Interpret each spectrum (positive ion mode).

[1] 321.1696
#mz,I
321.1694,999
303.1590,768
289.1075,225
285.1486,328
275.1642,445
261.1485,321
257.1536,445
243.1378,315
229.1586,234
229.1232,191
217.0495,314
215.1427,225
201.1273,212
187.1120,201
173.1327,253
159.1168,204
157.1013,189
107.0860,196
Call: C18H25O5+; most likely C18H24O5 as [M+H]+. No structure assigned. Retention time: 460 s.
Fragment ions: m/z 321.1694 C18H25O5+ precursor; m/z 285.1486 C18H21O3+ (2 H2O lost); m/z 275.1642 C17H23O3+ (CH2O2 lost); m/z 261.1485 C16H21O3+ (C2H4O2 lost); m/z 257.1536 C17H21O2+ (CH2O2 + H2O lost); m/z 229.1586 C16H21O+ (C2H4O4 lost); m/z 229.1232 C15H17O2+ (C3H8O3 lost); m/z 201.1273 C14H17O+; m/z 187.1120 C13H15O+; m/z 173.1327 C13H17+; m/z 159.1168 C12H15+; m/z 157.1013 C12H13+; m/z 107.0860 C8H11+

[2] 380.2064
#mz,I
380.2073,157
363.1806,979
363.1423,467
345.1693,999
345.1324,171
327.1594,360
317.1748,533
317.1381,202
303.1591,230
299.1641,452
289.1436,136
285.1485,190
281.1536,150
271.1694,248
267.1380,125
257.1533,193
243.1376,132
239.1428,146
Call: C20H30NO6+; most likely C20H26O6 as [M+NH4]+. No structure assigned. Retention time: 455 s.
Fragment ions: m/z 380.2073 C20H30NO6+ precursor; m/z 363.1806 C20H27O6+ (NH3 lost); m/z 327.1594 C20H23O4+ (2 H2O + NH3 lost); m/z 317.1748 C19H25O4+ (CH5NO2 lost); m/z 303.1591 C18H23O4+ (C2H7NO2 lost); m/z 299.1641 C19H23O3+ (CH7NO3 lost); m/z 289.1436 C17H21O4+ (C3H9NO2 lost); m/z 285.1485 C18H21O3+ (C2H9NO3 lost); m/z 281.1536 C19H21O2+ (CH9NO4 lost); m/z 271.1694 C18H23O2+; m/z 267.1380 C18H19O2+

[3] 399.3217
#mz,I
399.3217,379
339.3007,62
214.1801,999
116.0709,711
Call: Best ion formula, uncertain: C22H43N2O4+. Retention time: 475 s.
Fragment ions: m/z 399.3217 C22H43N2O4+ precursor; m/z 339.3007 C20H39N2O2+ (C2H4O2 lost); m/z 214.1801 C12H24NO2+; m/z 116.0709 C5H10NO2+

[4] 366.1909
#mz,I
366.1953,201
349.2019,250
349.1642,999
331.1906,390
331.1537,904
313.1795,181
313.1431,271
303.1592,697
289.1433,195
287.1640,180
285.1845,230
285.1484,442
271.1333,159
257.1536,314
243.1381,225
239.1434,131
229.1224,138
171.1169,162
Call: C19H28NO6+; most likely C19H24O6 as [M+NH4]+. No structure assigned. Retention time: 456 s.

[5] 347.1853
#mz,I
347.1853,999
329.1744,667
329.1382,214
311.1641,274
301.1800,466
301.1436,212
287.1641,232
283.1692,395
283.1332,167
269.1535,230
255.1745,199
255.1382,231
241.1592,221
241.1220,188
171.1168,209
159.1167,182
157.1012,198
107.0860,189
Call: Composition C20H27O5+; not identified further. Retention time: 478 s.
Fragment ions: m/z 347.1853 C20H27O5+ precursor; m/z 301.1800 C19H25O3+ (CH2O2 lost); m/z 301.1436 C18H21O4+ (C2H6O lost); m/z 283.1332 C18H19O3+ (C2H8O2 lost); m/z 255.1745 C18H23O+ (C2H4O4 lost); m/z 255.1382 C17H19O2+ (C3H8O3 lost); m/z 241.1592 C17H21O+; m/z 171.1168 C13H15+; m/z 159.1167 C12H15+; m/z 157.1012 C12H13+; m/z 107.0860 C8H11+

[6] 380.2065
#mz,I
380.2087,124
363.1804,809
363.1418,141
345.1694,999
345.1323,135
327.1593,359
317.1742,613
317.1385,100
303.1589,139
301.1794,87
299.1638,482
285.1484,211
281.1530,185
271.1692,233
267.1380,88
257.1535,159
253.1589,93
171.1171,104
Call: C20H30NO6+; most likely C20H26O6 as [M+NH4]+. No structure assigned. Retention time: 461 s.

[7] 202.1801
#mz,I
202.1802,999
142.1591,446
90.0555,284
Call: C11H24NO2+; most likely C11H23NO2 as [M+H]+. No structure assigned. Retention time: 473 s.
Fragment ions: m/z 202.1802 C11H24NO2+ precursor; m/z 142.1591 C9H20N+ (C2H4O2 lost); m/z 90.0555 C3H8NO2+

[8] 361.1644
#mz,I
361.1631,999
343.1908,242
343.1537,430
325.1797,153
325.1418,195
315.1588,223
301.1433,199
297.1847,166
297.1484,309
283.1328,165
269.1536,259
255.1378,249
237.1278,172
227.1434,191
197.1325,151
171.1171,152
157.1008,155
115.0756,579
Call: Precursor loses CH2O2 + H2O to 297.1484. By mass alone: 171.1171 C13H15+, 115.0756 C6H11O2+. Retention time: 463 s.

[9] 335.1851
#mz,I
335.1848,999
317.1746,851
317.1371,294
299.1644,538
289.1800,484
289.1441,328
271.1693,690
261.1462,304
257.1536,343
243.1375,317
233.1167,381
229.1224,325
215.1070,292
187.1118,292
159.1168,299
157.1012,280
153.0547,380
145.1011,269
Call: Composition C19H27O5+; not identified further. Retention time: 477 s.
Fragment ions: m/z 335.1848 C19H27O5+ precursor; m/z 299.1644 C19H23O3+ (2 H2O lost); m/z 289.1800 C18H25O3+ (CH2O2 lost); m/z 289.1441 C17H21O4+ (C2H6O lost); m/z 271.1693 C18H23O2+ (CH2O2 + H2O lost); m/z 257.1536 C17H21O2+ (C2H6O3 lost); m/z 229.1224 C15H17O2+; m/z 215.1070 C14H15O2+; m/z 187.1118 C13H15O+; m/z 159.1168 C12H15+; m/z 157.1012 C12H13+; m/z 153.0547 C8H9O3+; m/z 145.1011 C11H13+

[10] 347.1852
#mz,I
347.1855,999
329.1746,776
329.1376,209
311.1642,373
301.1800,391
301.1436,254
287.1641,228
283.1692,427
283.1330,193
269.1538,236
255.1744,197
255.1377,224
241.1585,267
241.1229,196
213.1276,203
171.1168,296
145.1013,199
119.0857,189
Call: Composition C20H27O5+; not identified further. Retention time: 472 s.
Fragment ions: m/z 347.1855 C20H27O5+ precursor; m/z 311.1642 C20H23O3+ (2 H2O lost); m/z 301.1800 C19H25O3+ (CH2O2 lost); m/z 301.1436 C18H21O4+ (C2H6O lost); m/z 283.1330 C18H19O3+ (C2H8O2 lost); m/z 269.1538 C18H21O2+ (C2H6O3 lost); m/z 255.1744 C18H23O+ (C2H4O4 lost); m/z 241.1229 C16H17O2+; m/z 213.1276 C15H17O+; m/z 171.1168 C13H15+; m/z 145.1013 C11H13+; m/z 119.0857 C9H11+

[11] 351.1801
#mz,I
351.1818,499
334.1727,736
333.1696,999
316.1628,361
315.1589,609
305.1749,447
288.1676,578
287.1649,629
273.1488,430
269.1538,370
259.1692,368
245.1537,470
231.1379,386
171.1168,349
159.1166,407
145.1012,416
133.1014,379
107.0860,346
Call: C19H27O6+; most likely C19H26O6 as [M+H]+. No structure assigned. Retention time: 469 s.
Fragment ions: m/z 351.1818 C19H27O6+ precursor; m/z 305.1749 C18H25O4+ (CH2O2 lost); m/z 287.1649 C18H23O3+ (CH2O2 + H2O lost); m/z 273.1488 C17H21O3+ (C2H6O3 lost); m/z 269.1538 C18H21O2+ (CH6O4 lost); m/z 259.1692 C17H23O2+ (C2H4O4 lost); m/z 245.1537 C16H21O2+; m/z 231.1379 C15H19O2+; m/z 171.1168 C13H15+; m/z 159.1166 C12H15+; m/z 145.1012 C11H13+; m/z 133.1014 C10H13+; m/z 107.0860 C8H11+

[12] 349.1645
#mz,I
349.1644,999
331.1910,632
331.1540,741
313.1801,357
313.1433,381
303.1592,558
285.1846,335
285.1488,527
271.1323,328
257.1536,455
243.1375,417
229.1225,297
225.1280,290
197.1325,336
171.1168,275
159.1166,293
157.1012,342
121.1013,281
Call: C19H25O6+; most likely C19H24O6 as [M+H]+. No structure assigned. Retention time: 457 s.
Fragment ions: m/z 349.1644 C19H25O6+ precursor; m/z 331.1540 C19H23O5+ (H2O lost); m/z 303.1592 C18H23O4+ (CH2O2 lost); m/z 285.1488 C18H21O3+ (CH2O2 + H2O lost); m/z 257.1536 C17H21O2+ (C2H4O4 lost); m/z 229.1225 C15H17O2+; m/z 225.1280 C16H17O+; m/z 197.1325 C15H17+; m/z 171.1168 C13H15+; m/z 159.1166 C12H15+; m/z 157.1012 C12H13+; m/z 121.1013 C9H13+

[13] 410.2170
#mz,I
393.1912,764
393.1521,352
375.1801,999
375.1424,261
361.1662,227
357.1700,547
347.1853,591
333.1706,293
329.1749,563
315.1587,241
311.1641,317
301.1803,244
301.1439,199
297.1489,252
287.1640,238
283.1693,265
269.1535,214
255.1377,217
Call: C21H32NO7+; most likely C21H28O7 as [M+NH4]+. No structure assigned. Retention time: 453 s.
Fragment ions: m/z 393.1912 C21H29O7+ (NH3 lost); m/z 361.1662 C20H25O6+ (CH7NO lost); m/z 357.1700 C21H25O5+ (2 H2O + NH3 lost); m/z 347.1853 C20H27O5+ (CH5NO2 lost); m/z 333.1706 C19H25O5+ (C2H7NO2 lost); m/z 329.1749 C20H25O4+ (CH7NO3 lost); m/z 311.1641 C20H23O3+ (CH9NO4 lost); m/z 301.1803 C19H25O3+; m/z 301.1439 C18H21O4+; m/z 297.1489 C19H21O3+; m/z 283.1693 C19H23O2+

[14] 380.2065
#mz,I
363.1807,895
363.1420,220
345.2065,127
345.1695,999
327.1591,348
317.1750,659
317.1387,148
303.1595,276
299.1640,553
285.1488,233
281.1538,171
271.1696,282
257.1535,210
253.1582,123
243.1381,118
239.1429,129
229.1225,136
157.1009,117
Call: C20H30NO6+; most likely C20H26O6 as [M+NH4]+. No structure assigned. Retention time: 467 s.
Fragment ions: m/z 363.1807 C20H27O6+ (NH3 lost); m/z 327.1591 C20H23O4+ (2 H2O + NH3 lost); m/z 317.1750 C19H25O4+ (CH5NO2 lost); m/z 317.1387 C18H21O5+ (C2H9NO lost); m/z 303.1595 C18H23O4+ (C2H7NO2 lost); m/z 285.1488 C18H21O3+ (C2H9NO3 lost); m/z 281.1538 C19H21O2+ (CH9NO4 lost); m/z 271.1696 C18H23O2+; m/z 243.1381 C16H19O2+; m/z 239.1429 C17H19O+; m/z 229.1225 C15H17O2+; m/z 157.1009 C12H13+

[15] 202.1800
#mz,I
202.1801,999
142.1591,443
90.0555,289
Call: C11H24NO2+; most likely C11H23NO2 as [M+H]+. No structure assigned. Retention time: 467 s.
Fragment ions: m/z 202.1801 C11H24NO2+ precursor; m/z 142.1591 C9H20N+ (C2H4O2 lost); m/z 90.0555 C3H8NO2+

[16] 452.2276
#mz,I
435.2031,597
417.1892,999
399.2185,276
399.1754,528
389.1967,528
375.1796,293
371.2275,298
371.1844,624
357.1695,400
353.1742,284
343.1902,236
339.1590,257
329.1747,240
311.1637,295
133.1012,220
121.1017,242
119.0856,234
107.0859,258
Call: C23H34NO8+; most likely C23H30O8 as [M+NH4]+. No structure assigned. Retention time: 459 s.

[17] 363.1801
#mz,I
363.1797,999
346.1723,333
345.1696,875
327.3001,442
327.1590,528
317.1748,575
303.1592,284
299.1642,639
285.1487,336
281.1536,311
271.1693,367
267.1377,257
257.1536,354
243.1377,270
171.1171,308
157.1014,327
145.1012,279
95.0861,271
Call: C20H27O6+; most likely C20H26O6 as [M+H]+. No structure assigned. Retention time: 460 s.
Fragment ions: m/z 363.1797 C20H27O6+ precursor; m/z 317.1748 C19H25O4+ (CH2O2 lost); m/z 303.1592 C18H23O4+ (C2H4O2 lost); m/z 299.1642 C19H23O3+ (CH2O2 + H2O lost); m/z 285.1487 C18H21O3+ (C2H6O3 lost); m/z 281.1536 C19H21O2+ (CH6O4 lost); m/z 271.1693 C18H23O2+ (C2H4O4 lost); m/z 257.1536 C17H21O2+; m/z 171.1171 C13H15+; m/z 157.1014 C12H13+; m/z 145.1012 C11H13+; m/z 95.0861 C7H11+

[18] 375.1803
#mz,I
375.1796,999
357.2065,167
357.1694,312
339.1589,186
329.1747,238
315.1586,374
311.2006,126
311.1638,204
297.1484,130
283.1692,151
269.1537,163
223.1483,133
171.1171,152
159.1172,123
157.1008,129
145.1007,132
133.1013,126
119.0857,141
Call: Composition C21H27O6+; not identified further. Retention time: 473 s.
Fragment ions: m/z 375.1796 C21H27O6+ precursor; m/z 329.1747 C20H25O4+ (CH2O2 lost); m/z 269.1537 C18H21O2+; m/z 223.1483 C17H19+; m/z 171.1171 C13H15+; m/z 159.1172 C12H15+; m/z 157.1008 C12H13+; m/z 133.1013 C10H13+; m/z 119.0857 C9H11+

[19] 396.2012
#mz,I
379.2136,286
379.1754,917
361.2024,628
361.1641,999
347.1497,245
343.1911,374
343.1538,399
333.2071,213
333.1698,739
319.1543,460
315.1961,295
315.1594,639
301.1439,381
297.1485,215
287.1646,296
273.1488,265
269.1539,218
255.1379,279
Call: C20H30NO7+; most likely C20H26O7 as [M+NH4]+. No structure assigned. Retention time: 464 s.
Fragment ions: m/z 379.1754 C20H27O7+ (NH3 lost); m/z 347.1497 C19H23O6+ (CH7NO lost); m/z 333.1698 C19H25O5+ (CH5NO2 lost); m/z 319.1543 C18H23O5+ (C2H7NO2 lost); m/z 315.1594 C19H23O4+ (CH7NO3 lost); m/z 301.1439 C18H21O4+ (C2H9NO3 lost); m/z 297.1485 C19H21O3+ (CH9NO4 lost); m/z 287.1646 C18H23O3+; m/z 273.1488 C17H21O3+; m/z 269.1539 C18H21O2+; m/z 255.1379 C17H19O2+

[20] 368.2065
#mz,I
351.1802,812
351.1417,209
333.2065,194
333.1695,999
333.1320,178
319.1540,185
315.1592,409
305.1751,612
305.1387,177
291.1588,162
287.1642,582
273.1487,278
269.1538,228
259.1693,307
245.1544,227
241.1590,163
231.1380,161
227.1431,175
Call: C19H30NO6+; most likely C19H26O6 as [M+NH4]+. No structure assigned. Retention time: 475 s.
Fragment ions: m/z 351.1802 C19H27O6+ (NH3 lost); m/z 319.1540 C18H23O5+ (CH7NO lost); m/z 315.1592 C19H23O4+ (2 H2O + NH3 lost); m/z 305.1751 C18H25O4+ (CH5NO2 lost); m/z 305.1387 C17H21O5+ (C2H9NO lost); m/z 287.1642 C18H23O3+ (CH7NO3 lost); m/z 273.1487 C17H21O3+ (C2H9NO3 lost); m/z 269.1538 C18H21O2+ (CH9NO4 lost); m/z 259.1693 C17H23O2+; m/z 245.1544 C16H21O2+; m/z 241.1590 C17H21O+; m/z 231.1380 C15H19O2+; m/z 227.1431 C16H19O+

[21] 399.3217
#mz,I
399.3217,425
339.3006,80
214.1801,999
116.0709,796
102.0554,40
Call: Best ion formula, uncertain: C22H43N2O4+. Retention time: 456 s.
Fragment ions: m/z 399.3217 C22H43N2O4+ precursor; m/z 339.3006 C20H39N2O2+ (C2H4O2 lost); m/z 214.1801 C12H24NO2+; m/z 116.0709 C5H10NO2+; m/z 102.0554 C4H8NO2+

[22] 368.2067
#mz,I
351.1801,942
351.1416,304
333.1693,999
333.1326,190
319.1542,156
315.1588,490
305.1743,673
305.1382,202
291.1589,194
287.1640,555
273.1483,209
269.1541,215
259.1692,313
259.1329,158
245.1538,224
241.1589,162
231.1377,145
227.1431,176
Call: C19H30NO6+; most likely C19H26O6 as [M+NH4]+. No structure assigned. Retention time: 455 s.

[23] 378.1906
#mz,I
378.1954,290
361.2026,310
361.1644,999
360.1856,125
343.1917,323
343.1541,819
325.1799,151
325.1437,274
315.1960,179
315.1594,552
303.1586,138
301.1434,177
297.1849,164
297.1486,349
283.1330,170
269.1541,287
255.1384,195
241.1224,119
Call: C20H28NO6+; most likely C20H24O6 as [M+NH4]+. No structure assigned. Retention time: 457 s.
Fragment ions: m/z 378.1954 C20H28NO6+ precursor; m/z 343.1541 C20H23O5+ (H2O + NH3 lost); m/z 325.1437 C20H21O4+ (2 H2O + NH3 lost); m/z 315.1594 C19H23O4+ (CH5NO2 lost); m/z 301.1434 C18H21O4+ (C2H7NO2 lost); m/z 297.1486 C19H21O3+ (CH7NO3 lost); m/z 283.1330 C18H19O3+ (C2H9NO3 lost); m/z 269.1541 C18H21O2+; m/z 255.1384 C17H19O2+; m/z 241.1224 C16H17O2+

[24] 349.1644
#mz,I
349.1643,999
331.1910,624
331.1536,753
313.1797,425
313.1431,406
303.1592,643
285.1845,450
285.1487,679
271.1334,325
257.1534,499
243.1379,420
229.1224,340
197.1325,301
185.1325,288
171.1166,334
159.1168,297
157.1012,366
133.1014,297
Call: C19H25O6+; most likely C19H24O6 as [M+H]+. No structure assigned. Retention time: 450 s.
Fragment ions: m/z 349.1643 C19H25O6+ precursor; m/z 303.1592 C18H23O4+ (CH2O2 lost); m/z 285.1487 C18H21O3+ (CH2O2 + H2O lost); m/z 271.1334 C17H19O3+ (C2H6O3 lost); m/z 243.1379 C16H19O2+; m/z 229.1224 C15H17O2+; m/z 197.1325 C15H17+; m/z 185.1325 C14H17+; m/z 171.1166 C13H15+; m/z 159.1168 C12H15+; m/z 157.1012 C12H13+; m/z 133.1014 C10H13+

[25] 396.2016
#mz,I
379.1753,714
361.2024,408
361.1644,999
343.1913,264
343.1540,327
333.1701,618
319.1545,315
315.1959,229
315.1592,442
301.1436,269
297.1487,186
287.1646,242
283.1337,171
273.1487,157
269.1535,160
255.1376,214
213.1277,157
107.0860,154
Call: C20H30NO7+; most likely C20H26O7 as [M+NH4]+. No structure assigned. Retention time: 457 s.
Fragment ions: m/z 379.1753 C20H27O7+ (NH3 lost); m/z 343.1540 C20H23O5+ (2 H2O + NH3 lost); m/z 333.1701 C19H25O5+ (CH5NO2 lost); m/z 319.1545 C18H23O5+ (C2H7NO2 lost); m/z 315.1592 C19H23O4+ (CH7NO3 lost); m/z 301.1436 C18H21O4+ (C2H9NO3 lost); m/z 297.1487 C19H21O3+ (CH9NO4 lost); m/z 287.1646 C18H23O3+; m/z 283.1337 C18H19O3+; m/z 273.1487 C17H21O3+; m/z 213.1277 C15H17O+; m/z 107.0860 C8H11+

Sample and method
Source given for the study: environmental samples
MS platform: Q Exactive
Preparation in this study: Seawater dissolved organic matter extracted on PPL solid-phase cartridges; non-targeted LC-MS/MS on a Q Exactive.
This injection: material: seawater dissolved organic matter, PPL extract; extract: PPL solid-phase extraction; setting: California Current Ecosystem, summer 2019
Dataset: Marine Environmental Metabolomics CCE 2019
